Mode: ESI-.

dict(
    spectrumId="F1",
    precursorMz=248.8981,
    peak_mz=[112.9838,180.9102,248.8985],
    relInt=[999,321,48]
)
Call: Reads as inorganic or metal-containing ion. The spectrum may be mixed. Observed at 407 s. CE 25.

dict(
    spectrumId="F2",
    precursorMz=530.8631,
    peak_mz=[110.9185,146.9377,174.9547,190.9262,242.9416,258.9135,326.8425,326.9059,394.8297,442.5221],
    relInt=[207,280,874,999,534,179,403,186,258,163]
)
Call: Reads as inorganic or metal-containing ion. Observed at 423 s. CE 25.

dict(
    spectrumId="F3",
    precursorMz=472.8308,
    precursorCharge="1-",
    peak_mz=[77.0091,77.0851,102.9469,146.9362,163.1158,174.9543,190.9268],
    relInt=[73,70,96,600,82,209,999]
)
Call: Reads as inorganic or metal-containing ion. Observed at 253 s. CE 25.

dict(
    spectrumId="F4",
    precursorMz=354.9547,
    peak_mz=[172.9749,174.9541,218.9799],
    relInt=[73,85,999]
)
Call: Reads as inorganic or metal-containing ion. Observed at 219 s. CE 25.

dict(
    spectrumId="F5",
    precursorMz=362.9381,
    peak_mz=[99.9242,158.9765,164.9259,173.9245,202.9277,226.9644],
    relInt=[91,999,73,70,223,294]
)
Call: Reads as inorganic or metal-containing ion. Observed at 463 s. CE 25.

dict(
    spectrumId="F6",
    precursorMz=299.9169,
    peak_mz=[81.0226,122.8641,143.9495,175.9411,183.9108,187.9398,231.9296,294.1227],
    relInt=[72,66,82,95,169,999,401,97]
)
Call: Reads as inorganic or metal-containing ion. Observed at 403 s. CE 25.

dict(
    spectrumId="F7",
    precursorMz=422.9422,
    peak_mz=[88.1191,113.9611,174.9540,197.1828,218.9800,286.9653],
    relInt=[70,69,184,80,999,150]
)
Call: Reads as inorganic or metal-containing ion. Observed at 202 s. CE 25.

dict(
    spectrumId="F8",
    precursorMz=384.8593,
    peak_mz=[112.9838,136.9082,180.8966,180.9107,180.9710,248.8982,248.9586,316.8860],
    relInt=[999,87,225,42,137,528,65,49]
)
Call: Reads as inorganic or metal-containing ion. The spectrum may be mixed. Observed at 404 s. CE 25.

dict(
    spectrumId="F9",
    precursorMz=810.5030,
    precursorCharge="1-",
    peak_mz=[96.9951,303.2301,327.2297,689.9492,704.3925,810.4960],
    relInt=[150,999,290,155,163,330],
    assignment=["","C20H31O2-","C22H31O2-","","","precursor"]
)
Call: C47H73NO8P-; most likely C47H74NO8P as [M-H]-. No structure assigned. Likely class: Glycerophospholipids. Observed at 478 s. CE 25.

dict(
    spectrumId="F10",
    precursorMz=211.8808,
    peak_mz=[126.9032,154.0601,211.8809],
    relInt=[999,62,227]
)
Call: Reads as inorganic or metal-containing ion. Observed at 309 s. CE 25.

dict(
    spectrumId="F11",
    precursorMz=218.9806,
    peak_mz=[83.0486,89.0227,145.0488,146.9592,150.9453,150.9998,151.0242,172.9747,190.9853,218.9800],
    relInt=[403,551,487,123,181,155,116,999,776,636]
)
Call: Reads as inorganic or metal-containing ion. Observed at 407 s. CE 25.

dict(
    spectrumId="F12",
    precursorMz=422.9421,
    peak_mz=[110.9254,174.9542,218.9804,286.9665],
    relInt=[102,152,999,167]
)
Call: Reads as inorganic or metal-containing ion. Observed at 166 s. CE 25.

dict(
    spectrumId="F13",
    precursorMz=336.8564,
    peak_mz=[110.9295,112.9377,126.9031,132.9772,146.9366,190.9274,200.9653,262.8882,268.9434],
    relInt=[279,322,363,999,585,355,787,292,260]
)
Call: Reads as inorganic or metal-containing ion. Observed at 403 s. CE 25.

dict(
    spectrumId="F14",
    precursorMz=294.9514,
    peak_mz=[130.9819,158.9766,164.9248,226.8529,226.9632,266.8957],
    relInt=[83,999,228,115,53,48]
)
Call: Reads as inorganic or metal-containing ion. The spectrum may be mixed. Observed at 455 s. CE 25.

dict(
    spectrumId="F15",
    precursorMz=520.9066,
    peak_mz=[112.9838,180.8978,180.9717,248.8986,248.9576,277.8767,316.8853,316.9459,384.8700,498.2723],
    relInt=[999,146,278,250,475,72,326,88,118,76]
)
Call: Reads as inorganic or metal-containing ion. Observed at 458 s. CE 25.

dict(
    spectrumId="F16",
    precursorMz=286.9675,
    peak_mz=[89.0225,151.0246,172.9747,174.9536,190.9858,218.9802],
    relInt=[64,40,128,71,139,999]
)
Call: Reads as inorganic or metal-containing ion. Observed at 205 s. CE 25.

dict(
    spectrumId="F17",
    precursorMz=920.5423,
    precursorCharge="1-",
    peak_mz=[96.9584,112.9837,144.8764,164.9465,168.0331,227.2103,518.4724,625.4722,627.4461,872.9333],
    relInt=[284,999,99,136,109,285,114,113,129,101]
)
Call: Tentative composition C50H81NO12P-. The selected precursor is its M+2 isotope peak. Observed at 488 s. CE 25.

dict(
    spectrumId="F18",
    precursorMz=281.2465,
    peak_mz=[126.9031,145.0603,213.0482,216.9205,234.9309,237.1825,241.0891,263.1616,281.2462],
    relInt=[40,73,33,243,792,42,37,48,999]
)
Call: Reads as inorganic or metal-containing ion. The spectrum may be mixed. Observed at 235 s. CE 25.

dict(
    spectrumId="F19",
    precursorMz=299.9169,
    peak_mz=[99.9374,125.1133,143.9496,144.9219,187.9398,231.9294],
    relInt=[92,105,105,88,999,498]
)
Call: Reads as inorganic or metal-containing ion. Observed at 313 s. CE 25.

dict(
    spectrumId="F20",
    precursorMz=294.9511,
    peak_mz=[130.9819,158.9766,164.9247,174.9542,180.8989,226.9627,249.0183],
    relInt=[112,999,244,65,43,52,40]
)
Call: Reads as inorganic or metal-containing ion. Observed at 424 s. CE 25.

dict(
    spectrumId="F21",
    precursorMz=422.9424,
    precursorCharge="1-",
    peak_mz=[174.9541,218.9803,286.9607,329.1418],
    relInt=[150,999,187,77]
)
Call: Reads as inorganic or metal-containing ion. Observed at 239 s. CE 25.

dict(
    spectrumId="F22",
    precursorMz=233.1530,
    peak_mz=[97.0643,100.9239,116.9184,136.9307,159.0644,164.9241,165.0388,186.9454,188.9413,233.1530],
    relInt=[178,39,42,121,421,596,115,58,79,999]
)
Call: Tentative composition C15H21O2-. Another ion of the same compound would help confirm this. The spectrum may be mixed. Observed at 332 s. CE 25.

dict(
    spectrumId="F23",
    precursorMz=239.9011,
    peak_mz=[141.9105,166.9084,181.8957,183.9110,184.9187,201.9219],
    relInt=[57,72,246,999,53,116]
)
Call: Reads as inorganic or metal-containing ion. Observed at 489 s. CE 25.

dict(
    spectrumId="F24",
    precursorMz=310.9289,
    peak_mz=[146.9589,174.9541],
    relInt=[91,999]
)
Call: Reads as inorganic or metal-containing ion. Observed at 437 s. CE 25.

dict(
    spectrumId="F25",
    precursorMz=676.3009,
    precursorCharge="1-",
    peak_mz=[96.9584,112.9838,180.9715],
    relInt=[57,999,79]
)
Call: Tentative formulas, best first: C38H47FN3O3S2- (80% of fragment height). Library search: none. Observed at 127 s. CE 25.

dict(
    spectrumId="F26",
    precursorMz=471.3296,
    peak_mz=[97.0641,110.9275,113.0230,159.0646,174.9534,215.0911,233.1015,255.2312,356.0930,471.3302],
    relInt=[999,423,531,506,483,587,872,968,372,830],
    assignment=["","","C5H5O3-","C7H11O4-","","C10H15O5-","C10H17O6-","C16H31O2-","","precursor"]
)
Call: The ion is C26H47O7-. Likely class: Glycerolipids. Observed at 363 s. CE 25.

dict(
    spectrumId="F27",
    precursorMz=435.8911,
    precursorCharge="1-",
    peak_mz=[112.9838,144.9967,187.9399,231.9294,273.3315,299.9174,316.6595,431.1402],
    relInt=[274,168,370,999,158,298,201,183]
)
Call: Reads as inorganic or metal-containing ion. Observed at 404 s. CE 25.

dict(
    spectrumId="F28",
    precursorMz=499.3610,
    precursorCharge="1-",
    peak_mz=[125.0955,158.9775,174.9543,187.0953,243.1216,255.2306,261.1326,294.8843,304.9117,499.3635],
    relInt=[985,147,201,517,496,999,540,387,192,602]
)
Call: Tentative formulas, best first: C22H52N4O6P- (57% of fragment height). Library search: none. Observed at 332 s. CE 25.

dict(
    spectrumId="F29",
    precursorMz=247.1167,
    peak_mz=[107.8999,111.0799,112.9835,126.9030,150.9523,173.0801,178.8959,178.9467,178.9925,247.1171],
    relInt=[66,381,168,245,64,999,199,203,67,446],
    assignment=["","C7H11O-","","","","C8H13O4- (loss of C3H6O2)","","","","precursor"]
)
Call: Tentative composition C11H19O6-. Another ion of the same compound would help confirm this. Observed at 373 s. CE 25.

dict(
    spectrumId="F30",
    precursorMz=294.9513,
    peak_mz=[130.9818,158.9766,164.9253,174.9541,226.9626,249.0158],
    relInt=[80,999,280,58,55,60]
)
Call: Reads as inorganic or metal-containing ion. The spectrum may be mixed. Observed at 357 s. CE 25.

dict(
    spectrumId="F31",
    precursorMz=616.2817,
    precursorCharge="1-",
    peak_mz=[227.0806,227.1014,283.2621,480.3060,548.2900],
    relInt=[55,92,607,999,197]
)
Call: No formula scored well. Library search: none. Observed at 181 s. CE 25.

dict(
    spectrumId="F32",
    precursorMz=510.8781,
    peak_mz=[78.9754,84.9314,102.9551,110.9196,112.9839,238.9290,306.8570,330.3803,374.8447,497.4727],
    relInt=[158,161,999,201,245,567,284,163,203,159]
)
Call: Reads as inorganic or metal-containing ion. Observed at 451 s. CE 25.

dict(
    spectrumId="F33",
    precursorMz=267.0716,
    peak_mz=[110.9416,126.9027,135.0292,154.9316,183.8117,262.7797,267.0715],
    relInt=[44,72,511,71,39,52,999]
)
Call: Tentatively Inosine, O=c1nc[nH]c2c1ncn2C1OC(CO)C(O)C1O (C10H12N4O5, [M-H]-). Observed at 182 s. CE 25.
Structure candidates for C10H12N4O5 [M-H]-, most likely first: Inosine, O=c1nc[nH]c2c1ncn2C1OC(CO)C(O)C1O, p=54%; none of these, p=46%

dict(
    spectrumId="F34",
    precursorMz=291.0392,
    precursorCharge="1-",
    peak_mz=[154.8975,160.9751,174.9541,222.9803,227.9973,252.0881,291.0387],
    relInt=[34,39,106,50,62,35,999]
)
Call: Reads as inorganic or metal-containing ion. Observed at 166 s. CE 25.

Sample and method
Sample origin: Mus musculus
Mass spectrometer: Thermo Q Exactive Plus Orbitrap
Preparation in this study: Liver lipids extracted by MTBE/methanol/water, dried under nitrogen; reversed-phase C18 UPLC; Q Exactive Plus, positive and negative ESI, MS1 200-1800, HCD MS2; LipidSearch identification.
Sample metadata: genotype: wild type; material: liver; method: negative mode, reversed phase C18; time: 16 weeks; treatment: normal diet
Title: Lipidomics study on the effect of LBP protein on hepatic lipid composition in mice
